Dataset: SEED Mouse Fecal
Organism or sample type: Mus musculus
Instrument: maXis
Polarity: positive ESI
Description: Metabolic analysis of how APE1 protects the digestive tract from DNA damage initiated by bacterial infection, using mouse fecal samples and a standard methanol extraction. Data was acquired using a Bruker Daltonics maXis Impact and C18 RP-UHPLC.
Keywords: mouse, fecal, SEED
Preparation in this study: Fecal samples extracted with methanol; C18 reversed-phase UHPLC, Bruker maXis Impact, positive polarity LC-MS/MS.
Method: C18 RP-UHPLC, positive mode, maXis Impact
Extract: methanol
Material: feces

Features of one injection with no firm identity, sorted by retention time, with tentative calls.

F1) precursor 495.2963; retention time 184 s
strong (>30%): 495.297 [C28H39N4O4+ (precursor)]
medium (5-30%): 466.270 [C27H36N3O4+ loss of CH3N] 478.270 [C28H36N3O4+ loss of NH3] 467.275 452.255 [C26H34N3O4+ loss of C2H5N] 421.211 [C25H29N2O4+ loss of C3H10N2] 155.117 [C8H15N2O+] 112.112 [C7H14N+] 225.091 [C15H13O2+] 350.174 [C22H24NO3+]
weak (<5%): 100.075 [C5H10NO+] 129.138 [C7H17N2+] 422.216 453.257 271.097 479.271 213.090 [C14H13O2+] 253.086 [C16H13O3+] 229.201 [C11H25N4O+] 324.163 84.081 [C5H10N+] 368.189 438.238 [C25H32N3O4+ loss of C3H7N] 171.149 [C9H19N2O+] 169.131 226.094 367.203 113.071 [C5H9N2O+] 423.224 [C25H31N2O4+ loss of C3H8N2] 468.278 156.121 212.175 [C11H22N3O+] 493.282 369.182 407.233 393.138
Result: Likely formula C28H38N4O4 ([M+H]+, ion C28H39N4O4+). Class: Macrolactams.
Candidates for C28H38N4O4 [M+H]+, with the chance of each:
17% O=C1CC2NCCCNCCCCN(CCCN1)C(=O)CCc1ccc(O)c(c1)Oc1ccc2cc1 (in silico)
83% not listed

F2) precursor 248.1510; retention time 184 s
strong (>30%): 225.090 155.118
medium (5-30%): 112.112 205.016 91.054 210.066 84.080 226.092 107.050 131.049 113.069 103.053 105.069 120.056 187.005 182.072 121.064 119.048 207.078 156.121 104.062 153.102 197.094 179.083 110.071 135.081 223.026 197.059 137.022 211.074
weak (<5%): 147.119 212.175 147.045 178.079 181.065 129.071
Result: Small ions: 155.118 C8H15N2O+, 112.112 C7H14N+, 84.080 C5H10N+. No formula scored well. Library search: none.

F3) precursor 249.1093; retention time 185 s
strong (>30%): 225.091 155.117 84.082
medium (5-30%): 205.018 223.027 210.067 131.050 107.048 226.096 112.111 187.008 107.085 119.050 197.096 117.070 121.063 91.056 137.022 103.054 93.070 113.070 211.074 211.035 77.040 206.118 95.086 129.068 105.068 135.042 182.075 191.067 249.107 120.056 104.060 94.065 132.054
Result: Small ions: 113.070 C5H9N2O+, 112.111 C7H14N+, 107.085 C8H11+, 95.086 C7H11+, 94.065 C6H8N+, 93.070 C7H9+. No formula scored well. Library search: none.

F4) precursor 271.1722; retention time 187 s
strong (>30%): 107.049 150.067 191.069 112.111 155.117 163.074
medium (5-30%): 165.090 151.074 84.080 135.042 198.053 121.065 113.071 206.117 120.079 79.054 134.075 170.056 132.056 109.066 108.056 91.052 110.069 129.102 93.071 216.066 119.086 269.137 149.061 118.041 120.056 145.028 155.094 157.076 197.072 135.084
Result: Small ions: 112.111 C7H14N+, 93.071 C7H9+, 84.080 C5H10N+, 79.054 C6H7+. No formula scored well. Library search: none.

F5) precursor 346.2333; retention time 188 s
strong (>30%): 187.144 [C9H19N2O2+]
medium (5-30%): 175.120 137.058 86.095 [C5H12N+] 249.106 227.139 [C11H19N2O3+] 84.081 [C5H10N+] 143.117 [C7H15N2O+] 129.102 [C6H13N2O+] 101.071 [C4H9N2O+] 116.071 [C5H10NO2+] 142.123 [C8H16NO+] 110.072 329.245 128.069 [C6H10NO2+] 185.069 [C11H9N2O+] 311.233 130.087 [C6H12NO2+] 161.060 [C10H9O2+] 239.077 165.065 [C8H9N2O2+] 250.114 147.043 [C9H7O2+] 74.062 126.092 [C7H12NO+] 84.042 123.043 [C7H7O2+] 213.063 107.081 [C3H11N2O2+] 143.083 132.081 155.081 [C7H11N2O2+] 158.061 257.077 122.035 [C5H4N3O+] 183.080 [C13H11O+]
Result: Likely formula C16H31N3O5 ([M+H]+, ion C16H32N3O5+). This scan alone may not settle the call.
Candidates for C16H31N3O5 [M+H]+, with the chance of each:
9% Thr-Ile-Leu, CCC(C)C(NC(=O)C(N)C(C)O)C(=O)NC(CC(C)C)C(=O)O
7% Thr-Ile-Ile, CCC(C)C(NC(=O)C(NC(=O)C(N)C(C)O)C(C)CC)C(=O)O
5% Thr-Leu-Ile, CCC(C)C(NC(=O)C(CC(C)C)NC(=O)C(N)C(C)O)C(=O)O
4% Thr-Leu-Leu, CC(C)CC(NC(=O)C(CC(C)C)NC(=O)C(N)C(C)O)C(=O)O
75% not listed

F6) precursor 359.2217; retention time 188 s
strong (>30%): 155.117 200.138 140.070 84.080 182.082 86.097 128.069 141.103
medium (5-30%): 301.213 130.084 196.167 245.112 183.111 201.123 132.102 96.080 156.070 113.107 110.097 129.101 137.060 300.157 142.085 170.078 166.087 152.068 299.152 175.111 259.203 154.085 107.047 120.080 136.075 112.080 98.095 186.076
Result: Small ions: 166.087 C9H12NO2+, 137.060 C8H9O2+, 120.080 C8H10N+, 113.107 C6H13N2+, 110.097 C7H12N+, 98.095 C6H12N+, 96.080 C6H10N+, 86.097 C5H12N+, 84.080 C5H10N+. No formula scored well. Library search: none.

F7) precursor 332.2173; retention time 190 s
strong (>30%): 173.128 [C8H17N2O2+] 123.043 [C7H7O2+] 86.097 [C5H12N+] 149.059 [C9H9O2+]
medium (5-30%): 145.065 [C10H9O+] 110.071 [C5H8N3+] 84.081 [C5H10N+] 179.070 [C10H11O3+] 128.107 [C7H14NO+] 129.102 [C6H13N2O+] 161.059 [C10H9O2+] 279.101 187.076 160.086 [C9H10N3+] 174.130 121.065 [C8H9O+] 229.074 131.085 [C10H11+] 159.076 [C6H11N2O3+] 137.058 146.059 [C9H8NO+] 107.050 [C7H7O+] 105.069 [C8H9+] 187.145 150.058 149.097 255.100 120.082 136.078 132.100 233.095 195.114 237.089 256.095 162.058 205.113
Result: Ion formula probably C15H30N3O5+.
Candidates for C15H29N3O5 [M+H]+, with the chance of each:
23% Ser-Leu-Leu, CC(C)CC(NC(=O)C(CC(C)C)NC(=O)C(N)CO)C(=O)O
12% Ser-Ile-Ile, CCC(C)C(NC(=O)C(NC(=O)C(N)CO)C(C)CC)C(=O)O
5% Ser-Ile-Leu, CCC(C)C(NC(=O)C(N)CO)C(=O)NC(CC(C)C)C(=O)O
60% not listed

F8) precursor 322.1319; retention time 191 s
strong (>30%): 212.110 [C11H18NOS+] 119.086 [C9H11+] 150.127 [C10H16N+] 109.101 [C8H13+] 137.096 [C9H13O+] 132.011 [C4H6NO2S+] 258.115 [C12H20NO3S+ loss of CH2O2 + H2O] 230.121 [C11H20NO2S+ loss of C2H4O4] 93.071
medium (5-30%): 155.105 154.121 [C9H16NO+] 164.069 [C9H10NO2+] 213.095 [C11H17O2S+] 97.010 [C5H5S+] 95.083 130.086 [C6H12NO2+] 240.106 84.081 [C5H10N+] 195.085 [C7H15O6+] 91.054 [C7H7+] 259.104 [C11H17NO6+•] 105.069 [C8H9+] 120.080 [C8H10N+] 136.075 [C8H10NO+] 114.001 [C4H4NOS+] 126.093 135.078 147.082 177.072 [C11H13S+] 276.126 [C12H22NO4S+ loss of CH2O2] 105.001 [C3H5O2S+] 117.068 [C9H9+] 150.055 [C8H8NO2+] 217.132 141.073 [C8H13S+] 166.086 [C9H12NO2+]
Result: Ion formula probably C13H24NO6S+.

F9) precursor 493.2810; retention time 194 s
strong (>30%): 493.280 [C28H37N4O4+ (precursor)] 265.086 [C17H13O3+]
medium (5-30%): 155.118 [C8H15N2O+] 251.070 [C16H11O3+] 229.201 [C11H25N4O+] 266.089 464.255 [C27H34N3O4+ loss of CH3N] 214.190 [C11H24N3O+] 450.236 [C26H32N3O4+ loss of C2H5N] 322.142 [C20H20NO3+] 120.055 [C6H6N3+] 119.050 [C8H7O+] 476.252 [C28H34N3O4+ loss of NH3] 120.081 [C8H10N+]
weak (<5%): 84.082 [C5H10N+] 491.244 130.050 [C5H8NO3+] 279.132 [C14H19N2O4+] 465.255 419.197 [C25H27N2O4+ loss of C3H10N2] 129.139 [C7H17N2+] 112.112 [C7H14N+] 162.021 252.077 229.154 [C11H21N2O3+] 212.177 86.096 348.136 70.066 451.243 136.072 348.157 230.202 130.085 98.096 347.137
Result: [M+H]+ of C28H36N4O4; a weak lead is O=C1CC2NCCCNCCCCN(CCCN1)C(=O)C1c3c(cccc32)OC1c1ccc(O)cc1 or something close to it.
Candidates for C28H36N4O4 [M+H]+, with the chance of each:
27% O=C1C2c3cc(ccc3OC2c2ccc(O)cc2)C2CC(O)=NCCCN1CCCCNCCCN2
15% O=C1CC2NCCCNCCCCN(CCCN1)C(=O)C=Cc1ccc(O)c(c1)Oc1ccc2cc1
14% O=C1CC2NCCCNCCCCN(CCCN1)C(=O)C1c3c(cccc32)OC1c1ccc(O)cc1
44% not listed

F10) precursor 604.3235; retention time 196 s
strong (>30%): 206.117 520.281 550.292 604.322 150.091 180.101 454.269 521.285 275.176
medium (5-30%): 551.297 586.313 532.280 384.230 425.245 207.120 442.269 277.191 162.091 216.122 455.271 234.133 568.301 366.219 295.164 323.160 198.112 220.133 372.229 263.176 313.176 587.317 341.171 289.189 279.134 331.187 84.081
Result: Precursor loses H2O to 586.313, 3 H2O to 550.292, C6H10O5 to 442.269. Candidate ion formulas, none certain: C29H51NO10P+ (score 0.68, explains 96%). If right, neutral C29H50NO10P, [M+H]+. Assuming C29H51NO10P+: assigned ions: 586.313 C29H49NO9P+, 568.301 C29H47NO8P+, 550.292 C29H45NO7P+, 532.280 C29H43NO6P+, 520.281 C28H43NO6P+, 454.269 C24H41NO5P+, 442.269 C23H41NO5P+, 425.245 C23H38O5P+, 384.230 C20H35NO4P+, 372.229 C19H35NO4P+, 366.219 C20H33NO3P+, 341.171 C14H30O7P+, 323.160 C14H28O6P+, 295.164 C13H28O5P+, 289.189 C15H30O3P+, 279.134 C12H24O5P+, 277.191 C14H30O3P+, 275.176 C14H28O3P+, 263.176 C13H28O3P+, 234.133 C10H20NO5+, 220.133 C13H18NO2+, 216.122 C10H18NO4+, 206.117 C12H16NO2+, 198.112 C10H16NO3+, 180.101 C10H14NO2+, 162.091 C10H12NO+, 150.091 C9H12NO+, 84.081 C5H10N+. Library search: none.

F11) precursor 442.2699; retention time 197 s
strong (>30%): 206.117 [C12H16NO2+]
medium (5-30%): 442.270 [C25H36N3O4+ (precursor)] 205.133 [C12H17N2O+] 207.120 277.191 [C16H25N2O2+] 276.207 [C16H26N3O+] 107.049 [C7H7O+] 425.243 [C25H33N2O4+ loss of NH3] 220.133 [C13H18NO2+] 294.217 149.059 [C9H9O2+]
weak (<5%): 223.144 [C12H19N2O2+] 72.082 426.247
Result: Likely formula C25H35N3O4 ([M+H]+, ion C25H36N3O4+).
Candidates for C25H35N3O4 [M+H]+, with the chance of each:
11% NCCCCN(CCCNC(=O)CCc1ccc(O)cc1)C(=O)CCc1ccc(O)cc1 (in silico)
5% O=C(CCc1ccc(O)cc1)NCCCCNCCCNC(=O)CCc1ccc(O)cc1 (in silico)
84% not listed

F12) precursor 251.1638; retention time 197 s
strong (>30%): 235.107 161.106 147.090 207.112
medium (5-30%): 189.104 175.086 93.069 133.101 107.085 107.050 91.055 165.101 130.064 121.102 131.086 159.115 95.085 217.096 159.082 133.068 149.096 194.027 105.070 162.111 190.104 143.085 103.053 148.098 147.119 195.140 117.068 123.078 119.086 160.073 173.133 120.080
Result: Small ions: 133.101 C10H13+, 131.086 C10H11+, 107.085 C8H11+, 107.050 C7H7O+, 105.070 C8H9+, 103.053 C8H7+, 95.085 C7H11+, 93.069 C7H9+. No formula scored well. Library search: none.

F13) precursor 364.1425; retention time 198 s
strong (>30%): 229.089 [C11H17O3S+]
medium (5-30%): 122.026 [C3H8NO2S+] 207.101 [C12H15O3+] 133.100 [C10H13+] 161.096 [C11H13O+] 348.181 202.016 [C7H8NO4S+] 109.028 [C6H5O2+] 320.186 156.010 [C6H6NO2S+] 179.105 [C11H15O2+] 282.114 [C14H20NO3S+ loss of CH6O4] 225.112 [C12H17O4+] 158.099 [C8H16NS+] 189.091 [C12H13O2+] 230.093 184.006 [C7H6NO3S+] 203.120 125.096 [C8H13O+] 171.102 [C9H15O3+] 114.000 [C4H4NOS+] 132.011 [C4H6NO2S+] 151.111 [C10H15O+] 171.148 99.007 [C4H3O3+] 111.079 [C7H11O+] 254.119 [C13H20NO2S+] 72.081 [C4H10N+] 171.079 [C12H11O+] 107.051 76.022 [C2H6NS+] 107.086 93.071 119.087 [C6H15S+] 328.122 120.079 [C8H10N+]
Result: Likely formula C15H25NO7S ([M+H]+, ion C15H26NO7S+).
Candidates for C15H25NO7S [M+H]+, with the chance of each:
12% NC(CSC(CC(=O)CCCCCCCC(=O)O)C(=O)O)C(=O)O (in silico)
3% NC(CSC(CC(=O)O)C(=O)CCCCCCCC(=O)O)C(=O)O (in silico)
85% not listed

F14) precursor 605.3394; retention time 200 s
strong (>30%): 244.129 [C10H18N3O4+] 187.144 [C9H19N2O2+] 313.176 [C15H25N2O5+]
medium (5-30%): 295.164 [C15H23N2O4+] 236.112 [C9H18NO6+] 341.169 [C16H25N2O6+] 323.160 [C16H23N2O5+] 331.186 [C15H27N2O6+] 229.154 [C11H21N2O3+] 215.138 [C10H19N2O3+] 147.075 [C5H11N2O3+] 279.133 [C14H19N2O4+] 293.150 265.154 [C14H21N2O3+] 349.197 [C15H29N2O7+] 391.198 377.191 [C16H29N2O8+] 116.071 [C5H10NO2+] 436.243 [C24H36O7+•] 406.233 [C23H34O6+•] 245.128 [C14H17N2O2+] 359.181 [C16H27N2O7+] 251.139 [C13H19N2O3+] 269.150 425.245 [C18H37N2O9+] 297.144 [C14H21N2O5+] 200.092 [C9H14NO4+] 218.102 [C9H16NO5+] 454.253 [C22H36N3O7+] 182.081 [C9H12NO3+] 249.123 [C13H17N2O3+] 392.211 120.081 [C8H10N+] 314.178 86.096 [C5H12N+] 490.273 [C22H40N3O9+]
Result: Ion formula probably C27H49N4O11+.

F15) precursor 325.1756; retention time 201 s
strong (>30%): 164.070 [C9H10NO2+] 136.075 [C8H10NO+]
medium (5-30%): 124.076 [C7H10NO+] 182.081 [C9H12NO3+] 165.073
weak (<5%): 137.079 96.081
Result: Ion formula probably C16H25N2O5+. This spectrum alone may not be enough to confirm it.

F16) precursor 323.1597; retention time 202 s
strong (>30%): 164.070 [C9H10NO2+] 136.075 [C8H10NO+]
medium (5-30%): 124.075 [C7H10NO+] 182.081 [C9H12NO3+] 165.073
weak (<5%): 137.078 96.080 [C6H10N+]
Result: Ion formula probably C16H23N2O5+.
